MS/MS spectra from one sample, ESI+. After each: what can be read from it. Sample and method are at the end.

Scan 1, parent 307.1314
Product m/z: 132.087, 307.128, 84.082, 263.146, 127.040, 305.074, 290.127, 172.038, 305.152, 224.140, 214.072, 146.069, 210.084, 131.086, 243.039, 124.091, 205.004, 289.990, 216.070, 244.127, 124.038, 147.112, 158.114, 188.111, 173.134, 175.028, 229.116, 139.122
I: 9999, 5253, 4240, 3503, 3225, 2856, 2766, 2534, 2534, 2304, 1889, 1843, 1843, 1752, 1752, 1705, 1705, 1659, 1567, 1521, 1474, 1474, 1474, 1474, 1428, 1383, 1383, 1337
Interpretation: By mass alone: 173.134 C13H17+, 147.112 C6H15N2O2+, 131.086 C10H11+, 84.082 C5H10N+. Commonly read as 84.082 (lysine or pipecolate immonium), though other structures fit. Retention time: 1.1 min.

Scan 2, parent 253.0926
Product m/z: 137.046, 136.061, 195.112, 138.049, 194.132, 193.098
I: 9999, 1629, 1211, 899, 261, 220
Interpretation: Tentatively Deoxyinosine, O=c1[nH]cnc2c1ncn2C1CC(O)C(CO)O1 (C10H12N4O4, [M+H]+). Likely class: Purine nucleosides. Estimated probability 0.59. Retention time: 1.2 min.
Chance of each structure for C10H12N4O4 [M+H]+: 59% Deoxyinosine, O=c1[nH]cnc2c1ncn2C1CC(O)C(CO)O1 | 41% other
Peaks: 136.061 C4H10NO4+ (loss of C6H3N3) | 137.046 C5H5N4O+ (loss of C5H8O3)

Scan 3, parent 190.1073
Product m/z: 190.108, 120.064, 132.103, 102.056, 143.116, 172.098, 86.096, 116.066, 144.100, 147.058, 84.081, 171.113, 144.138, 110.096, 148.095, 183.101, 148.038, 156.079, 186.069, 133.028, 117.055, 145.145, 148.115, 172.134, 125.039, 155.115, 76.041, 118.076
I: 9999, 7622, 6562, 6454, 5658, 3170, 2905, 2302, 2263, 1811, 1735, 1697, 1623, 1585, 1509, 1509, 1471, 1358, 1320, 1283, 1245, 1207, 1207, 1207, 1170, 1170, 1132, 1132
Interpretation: The ion is C8H16NO4+. Retention time: 1.2 min.

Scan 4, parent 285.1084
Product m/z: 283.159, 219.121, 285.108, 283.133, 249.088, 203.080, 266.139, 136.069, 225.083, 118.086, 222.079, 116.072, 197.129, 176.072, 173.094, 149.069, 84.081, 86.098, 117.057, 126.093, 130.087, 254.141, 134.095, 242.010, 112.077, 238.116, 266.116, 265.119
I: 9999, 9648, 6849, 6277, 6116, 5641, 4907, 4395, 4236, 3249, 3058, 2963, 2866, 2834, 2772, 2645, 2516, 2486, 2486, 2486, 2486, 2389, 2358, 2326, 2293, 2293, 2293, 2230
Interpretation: Mass differences fit 2 H2O to 249.088. By mass alone: 130.087 C6H12NO2+, 118.086 C5H12NO2+, 84.081 C5H10N+. Commonly read as 84.081 (lysine or pipecolate immonium), though other structures fit. Retention time: 1.4 min.

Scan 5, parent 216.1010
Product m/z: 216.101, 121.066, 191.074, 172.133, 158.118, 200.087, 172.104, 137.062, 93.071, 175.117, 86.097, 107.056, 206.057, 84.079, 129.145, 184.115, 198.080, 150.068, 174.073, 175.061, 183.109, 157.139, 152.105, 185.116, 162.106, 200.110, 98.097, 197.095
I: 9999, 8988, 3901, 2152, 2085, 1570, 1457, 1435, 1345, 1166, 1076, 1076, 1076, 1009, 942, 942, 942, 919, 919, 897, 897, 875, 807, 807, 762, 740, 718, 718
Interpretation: Ion formula probably C13H14NO2+. This scan alone may not settle the call. Retention time: 1.4 min.

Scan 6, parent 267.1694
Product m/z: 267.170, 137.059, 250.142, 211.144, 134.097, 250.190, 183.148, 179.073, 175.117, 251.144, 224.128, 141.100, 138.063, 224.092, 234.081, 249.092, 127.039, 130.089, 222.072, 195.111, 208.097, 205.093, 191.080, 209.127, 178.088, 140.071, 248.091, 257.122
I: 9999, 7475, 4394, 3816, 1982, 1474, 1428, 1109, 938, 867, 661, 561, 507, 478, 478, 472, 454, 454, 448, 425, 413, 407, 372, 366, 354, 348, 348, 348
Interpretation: C14H23N2O3+; most likely C14H22N2O3 as [M+H]+. No structure assigned. This scan alone may not settle the call. Estimated probability 0.74. Retention time: 1.4 min.
Chance of each structure for C14H22N2O3 [M+H]+: 11% COc1cc(CCC(=O)NCCCCN)ccc1O | 89% other
Peaks: 127.039 C6H7O3+ (loss of C8H16N2) | 134.097 C9H12N+ (loss of C5H11NO3) | 137.059 C8H9O2+ (loss of C6H14N2O) | 140.071 C7H10NO2+ (loss of C7H13NO) | 183.148 C10H19N2O+ (loss of C4H4O2) | 208.097 C11H14NO3+ (loss of C3H9N) | 209.127 C11H17N2O2+ (loss of C3H6O) | 211.144 C11H19N2O2+ (loss of C3H4O) | 224.128 C12H18NO3+ (loss of C2H5N) | 250.142 C14H20NO3+ (loss of NH3) | 267.170 precursor

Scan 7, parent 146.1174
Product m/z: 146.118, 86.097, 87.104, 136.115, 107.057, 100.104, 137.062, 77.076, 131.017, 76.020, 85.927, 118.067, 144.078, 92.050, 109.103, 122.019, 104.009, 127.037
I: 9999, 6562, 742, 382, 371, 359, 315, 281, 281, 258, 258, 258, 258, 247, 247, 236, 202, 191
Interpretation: The ion is C7H16NO2+. Likely class: Carboxylic acids and derivatives. This scan alone may not settle the call. Estimated probability 0.95. Retention time: 1.4 min.
Peaks: 86.097 C5H12N+ (loss of C2H4O2) | 146.118 precursor

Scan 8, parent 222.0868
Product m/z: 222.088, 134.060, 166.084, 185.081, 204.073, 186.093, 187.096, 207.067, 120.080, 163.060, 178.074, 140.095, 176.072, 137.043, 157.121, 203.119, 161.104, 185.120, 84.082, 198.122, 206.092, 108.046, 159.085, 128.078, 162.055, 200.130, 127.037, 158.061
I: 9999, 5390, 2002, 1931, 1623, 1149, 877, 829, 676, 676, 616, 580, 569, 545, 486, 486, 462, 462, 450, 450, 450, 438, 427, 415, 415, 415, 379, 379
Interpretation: Ion formula probably C10H12N3O3+. This scan alone may not settle the call. Retention time: 1.4 min.

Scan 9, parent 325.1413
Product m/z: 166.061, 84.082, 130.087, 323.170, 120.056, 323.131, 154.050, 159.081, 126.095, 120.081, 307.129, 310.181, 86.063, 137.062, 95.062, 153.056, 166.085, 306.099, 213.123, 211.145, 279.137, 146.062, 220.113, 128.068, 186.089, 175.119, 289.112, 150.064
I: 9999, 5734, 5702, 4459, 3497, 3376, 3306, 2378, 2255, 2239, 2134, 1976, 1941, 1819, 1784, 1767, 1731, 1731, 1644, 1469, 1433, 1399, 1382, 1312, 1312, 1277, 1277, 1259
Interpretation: Tentative formulas, best first: C15H21N2O6+ (63% of fragment height). Mass differences fit H2O to 307.129. By mass alone: 130.087 C6H12NO2+, 120.081 C8H10N+, 84.082 C5H10N+. Commonly read as 120.081 (phenylalanine immonium), 84.082 (lysine or pipecolate immonium), though other structures fit. Retention time: 1.4 min.

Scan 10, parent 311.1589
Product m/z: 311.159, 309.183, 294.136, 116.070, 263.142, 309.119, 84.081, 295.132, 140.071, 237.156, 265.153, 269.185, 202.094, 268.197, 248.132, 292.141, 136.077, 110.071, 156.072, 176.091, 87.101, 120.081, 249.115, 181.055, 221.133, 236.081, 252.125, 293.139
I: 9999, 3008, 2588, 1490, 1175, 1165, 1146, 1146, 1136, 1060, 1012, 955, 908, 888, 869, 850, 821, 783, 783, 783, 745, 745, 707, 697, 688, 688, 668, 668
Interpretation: Mass differences fit CH2O2 to 265.153, C2H2O3 to 237.156. By mass alone: 136.077 C8H10NO+, 120.081 C8H10N+, 116.070 C5H10NO2+, 84.081 C5H10N+. Commonly read as 136.077 (tyrosine immonium), 120.081 (phenylalanine immonium), 84.081 (lysine or pipecolate immonium), though other structures fit. Retention time: 1.5 min.

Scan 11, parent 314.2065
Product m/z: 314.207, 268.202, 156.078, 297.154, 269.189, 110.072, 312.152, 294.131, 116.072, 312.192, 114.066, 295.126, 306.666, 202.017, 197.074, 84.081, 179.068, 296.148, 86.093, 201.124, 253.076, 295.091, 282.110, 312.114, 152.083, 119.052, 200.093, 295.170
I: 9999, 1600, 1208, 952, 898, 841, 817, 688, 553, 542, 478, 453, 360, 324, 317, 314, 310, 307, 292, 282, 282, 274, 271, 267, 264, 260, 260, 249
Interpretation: Ion formula probably C15H28N3O4+. The call may need more than this one scan. Retention time: 1.5 min.

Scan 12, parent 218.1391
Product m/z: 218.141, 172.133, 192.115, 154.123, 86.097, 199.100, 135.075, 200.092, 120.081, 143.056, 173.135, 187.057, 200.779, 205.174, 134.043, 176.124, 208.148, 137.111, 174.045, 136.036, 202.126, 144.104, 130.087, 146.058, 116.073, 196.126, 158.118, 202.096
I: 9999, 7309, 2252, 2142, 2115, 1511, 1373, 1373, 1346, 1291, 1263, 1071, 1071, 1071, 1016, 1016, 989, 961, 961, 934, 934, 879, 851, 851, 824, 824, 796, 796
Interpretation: Mass differences fit CH2O2 to 172.133, C2H4O2 to 158.118, CH2O2 + H2O to 154.123, C5H8O4 to 86.097. By mass alone: 154.123 C9H16NO+, 130.087 C6H12NO2+, 86.097 C5H12N+. Commonly read as 86.097 (leucine or isoleucine immonium), though other structures fit. Retention time: 1.5 min.

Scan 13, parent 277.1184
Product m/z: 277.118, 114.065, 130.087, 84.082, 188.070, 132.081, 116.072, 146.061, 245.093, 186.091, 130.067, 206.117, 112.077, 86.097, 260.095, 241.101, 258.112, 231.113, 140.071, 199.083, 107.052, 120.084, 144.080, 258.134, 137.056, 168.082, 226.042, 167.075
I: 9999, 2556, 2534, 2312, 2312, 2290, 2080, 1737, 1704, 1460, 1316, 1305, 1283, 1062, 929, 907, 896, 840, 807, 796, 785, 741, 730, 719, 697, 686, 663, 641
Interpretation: C14H17N2O4+; most likely C14H16N2O4 as [M+H]+. No structure assigned. Estimated probability 0.84. Retention time: 1.5 min.
Peaks: 84.082 C5H10N+ (loss of C9H7NO4) | 86.097 C5H12N+ (loss of C9H5NO4) | 112.077 C6H10NO+ (loss of C8H7NO3) | 116.072 C5H10NO2+ (loss of C9H7NO2) | 130.087 C6H12NO2+ (loss of C8H5NO2) | 132.081 C9H10N+ (loss of C5H7NO4) | 137.056 C3H9N2O4+ (loss of C11H8) | 140.071 C7H10NO2+ (loss of C7H7NO2) | 144.080 C10H10N+ (loss of C4H7NO4) | 146.061 C9H8NO+ (loss of C5H9NO3) | 186.091 C12H12NO+ (loss of C2H5NO3) | 188.070 C11H10NO2+ (loss of C3H7NO2) | 199.083 C9H13NO4+• | 206.117 C12H16NO2+ (loss of C2HNO2) | 231.113 C13H15N2O2+ (loss of CH2O2) | 245.093 C13H13N2O3+ (loss of CH4O) | 277.118 precursor

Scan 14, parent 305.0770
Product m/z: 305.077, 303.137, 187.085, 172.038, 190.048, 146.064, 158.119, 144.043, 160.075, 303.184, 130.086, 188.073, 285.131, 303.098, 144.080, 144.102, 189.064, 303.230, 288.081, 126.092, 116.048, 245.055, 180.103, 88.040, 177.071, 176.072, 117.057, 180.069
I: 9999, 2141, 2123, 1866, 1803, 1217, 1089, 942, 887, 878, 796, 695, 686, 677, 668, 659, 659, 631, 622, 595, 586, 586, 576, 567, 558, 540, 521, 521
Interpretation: The ion is C14H13N2O6+. This scan alone may not settle the call. Retention time: 1.6 min.

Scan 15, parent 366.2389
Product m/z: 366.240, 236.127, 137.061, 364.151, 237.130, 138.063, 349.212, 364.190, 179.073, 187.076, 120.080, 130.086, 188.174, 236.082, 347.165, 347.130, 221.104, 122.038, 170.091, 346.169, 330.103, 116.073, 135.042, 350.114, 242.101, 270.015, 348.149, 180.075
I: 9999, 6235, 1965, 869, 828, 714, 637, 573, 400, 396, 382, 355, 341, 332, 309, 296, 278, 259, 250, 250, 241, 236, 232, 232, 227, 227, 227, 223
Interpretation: Ion formula probably C19H32N3O4+. Estimated probability 0.60. Retention time: 1.6 min.
Peaks: 120.080 C8H10N+ | 130.086 C6H12NO2+ | 137.061 C8H9O2+ | 187.076 C12H11O2+ (loss of C7H21N3O2) | 188.174 C9H22N3O+ (loss of C10H10O3) | 236.127 C13H18NO3+ (loss of C6H14N2O) | 349.212 C19H29N2O4+ (loss of NH3) | 366.240 precursor

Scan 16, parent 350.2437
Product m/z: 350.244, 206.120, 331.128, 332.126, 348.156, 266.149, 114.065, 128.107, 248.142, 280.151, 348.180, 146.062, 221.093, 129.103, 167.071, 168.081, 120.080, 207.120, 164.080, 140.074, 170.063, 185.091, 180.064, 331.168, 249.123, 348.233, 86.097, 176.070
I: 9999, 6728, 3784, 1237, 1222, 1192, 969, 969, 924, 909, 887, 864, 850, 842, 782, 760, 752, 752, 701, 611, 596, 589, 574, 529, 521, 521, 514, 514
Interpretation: By mass alone: 129.103 C6H13N2O+, 114.065 C4H8N3O+, 86.097 C5H12N+. Retention time: 1.7 min.

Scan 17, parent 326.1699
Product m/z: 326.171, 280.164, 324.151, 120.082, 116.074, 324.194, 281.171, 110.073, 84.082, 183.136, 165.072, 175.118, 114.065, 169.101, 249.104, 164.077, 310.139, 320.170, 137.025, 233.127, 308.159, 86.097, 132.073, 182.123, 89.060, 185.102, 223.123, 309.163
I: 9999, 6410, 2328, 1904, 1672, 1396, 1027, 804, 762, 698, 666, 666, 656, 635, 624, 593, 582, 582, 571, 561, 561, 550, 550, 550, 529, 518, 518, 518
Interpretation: Mass differences fit CH2O2 to 280.164. By mass alone: 169.101 C13H13+, 120.082 C8H10N+, 114.065 C4H8N3O+, 89.060 C4H9O2+, 86.097 C5H12N+. Commonly read as 120.082 (phenylalanine immonium), though other structures fit. Retention time: 1.7 min.

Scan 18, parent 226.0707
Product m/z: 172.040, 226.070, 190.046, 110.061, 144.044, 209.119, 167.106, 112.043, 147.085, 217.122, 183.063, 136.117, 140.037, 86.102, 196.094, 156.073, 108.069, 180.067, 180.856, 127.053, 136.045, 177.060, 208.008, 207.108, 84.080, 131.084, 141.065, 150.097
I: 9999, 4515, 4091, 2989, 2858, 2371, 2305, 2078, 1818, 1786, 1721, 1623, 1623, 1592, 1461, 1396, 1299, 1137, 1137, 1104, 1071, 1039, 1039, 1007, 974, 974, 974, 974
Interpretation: Ion formula probably C10H12NO5+. Retention time: 1.7 min.

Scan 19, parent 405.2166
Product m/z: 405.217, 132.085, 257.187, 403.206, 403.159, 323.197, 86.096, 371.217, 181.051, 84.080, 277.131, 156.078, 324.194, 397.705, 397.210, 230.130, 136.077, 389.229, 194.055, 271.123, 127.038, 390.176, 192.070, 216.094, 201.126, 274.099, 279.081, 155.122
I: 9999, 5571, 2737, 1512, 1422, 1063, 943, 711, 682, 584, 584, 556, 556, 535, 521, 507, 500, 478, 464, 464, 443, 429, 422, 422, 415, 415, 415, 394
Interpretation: By mass alone: 86.096 C5H12N+, 84.080 C5H10N+. Commonly read as 86.096 (leucine or isoleucine immonium), though other structures fit. Retention time: 1.7 min.

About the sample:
Source: Mus musculus
MS platform: maXis
Material: cecum
Treatment: poly I:C, Streptococcus
Data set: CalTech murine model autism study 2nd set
